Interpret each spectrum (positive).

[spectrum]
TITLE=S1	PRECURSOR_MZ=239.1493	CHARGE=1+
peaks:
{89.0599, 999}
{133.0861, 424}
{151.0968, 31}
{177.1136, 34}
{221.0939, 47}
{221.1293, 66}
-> Likely pentaethylene glycol, OCCOCCOCCOCCOCCO (C10H22O6, [M+H]+). Likely class: Organooxygen compounds. Elutes at 41 s.
Structure candidates for C10H22O6 [M+H]+, most likely first: pentaethylene glycol, OCCOCCOCCOCCOCCO (78%); none of these (22%)
Fragment ions: 89.0599: C4H9O2+ from *CCOCCO

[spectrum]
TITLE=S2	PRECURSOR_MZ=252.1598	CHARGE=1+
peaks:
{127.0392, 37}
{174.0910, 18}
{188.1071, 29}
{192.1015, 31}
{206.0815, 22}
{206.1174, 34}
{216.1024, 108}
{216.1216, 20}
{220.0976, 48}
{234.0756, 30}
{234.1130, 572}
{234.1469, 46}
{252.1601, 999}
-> Best ion formula, uncertain: C14H22NO3+. Elutes at 41 s.

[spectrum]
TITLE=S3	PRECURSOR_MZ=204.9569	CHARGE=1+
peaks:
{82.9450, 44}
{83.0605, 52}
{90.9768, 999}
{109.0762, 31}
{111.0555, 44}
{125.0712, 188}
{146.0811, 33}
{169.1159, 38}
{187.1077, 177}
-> Reads as inorganic or metal-containing ion. A better scan would help confirm this. Elutes at 38 s.

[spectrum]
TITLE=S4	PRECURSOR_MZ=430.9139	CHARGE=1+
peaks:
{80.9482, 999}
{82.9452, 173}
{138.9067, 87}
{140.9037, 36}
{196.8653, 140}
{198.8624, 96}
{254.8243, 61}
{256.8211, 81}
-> Reads as inorganic or metal-containing ion. Elutes at 38 s.

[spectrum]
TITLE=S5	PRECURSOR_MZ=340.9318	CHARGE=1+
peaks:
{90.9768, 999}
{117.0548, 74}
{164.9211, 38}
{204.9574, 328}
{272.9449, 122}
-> Reads as inorganic or metal-containing ion. Elutes at 37 s.

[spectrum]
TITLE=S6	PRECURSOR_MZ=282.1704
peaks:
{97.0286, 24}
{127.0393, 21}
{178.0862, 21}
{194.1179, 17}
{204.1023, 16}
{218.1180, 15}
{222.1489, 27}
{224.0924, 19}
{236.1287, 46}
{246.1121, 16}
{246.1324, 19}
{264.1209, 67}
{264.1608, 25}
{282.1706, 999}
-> Ion C15H24NO4+, likely [M+H]+ of C15H23NO4; structure open. Elutes at 40 s.
Fragment ions: 282.1706: C15H24NO4+ (precursor); 264.1608: C15H22NO3+ (H2O lost); 236.1287: C13H18NO3+ (C2H6O lost); 224.0924: C11H14NO4+ (C4H10 lost); 222.1489: C13H20NO2+ (C2H4O2 lost); 218.1180: C13H16NO2+ (C2H8O2 lost); 204.1023: C12H14NO2+ (C3H10O2 lost); 194.1179: C11H16NO2+ (C4H8O2 lost); 178.0862: C10H12NO2+; 127.0393: C6H7O3+; 97.0286: C5H5O2+

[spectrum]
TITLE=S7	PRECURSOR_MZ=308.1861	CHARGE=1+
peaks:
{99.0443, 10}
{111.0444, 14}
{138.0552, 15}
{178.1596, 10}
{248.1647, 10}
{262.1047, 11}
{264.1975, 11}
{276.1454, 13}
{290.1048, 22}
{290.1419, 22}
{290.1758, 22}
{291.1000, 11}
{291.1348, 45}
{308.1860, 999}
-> Ion C17H26NO4+, likely [M+H]+ of C17H25NO4; structure open. A better scan would help confirm this. Elutes at 42 s.
Fragment ions: 308.1860: C17H26NO4+ (precursor); 290.1758: C17H24NO3+ (H2O lost); 248.1647: C15H22NO2+ (C2H4O2 lost); 178.1596: C12H20N+; 138.0552: C7H8NO2+; 111.0444: C6H7O2+; 99.0443: C5H7O2+

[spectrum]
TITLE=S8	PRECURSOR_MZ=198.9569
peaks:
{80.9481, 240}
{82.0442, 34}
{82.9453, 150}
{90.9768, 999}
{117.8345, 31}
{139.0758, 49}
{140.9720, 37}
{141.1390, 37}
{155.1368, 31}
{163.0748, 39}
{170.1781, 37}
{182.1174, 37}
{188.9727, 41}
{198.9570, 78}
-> Reads as inorganic or metal-containing ion. Elutes at 37 s.

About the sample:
Source given for the study: Ocean Environmental Samples
Acquired on: Q Exactive
Sample: method: Q Exactive
Data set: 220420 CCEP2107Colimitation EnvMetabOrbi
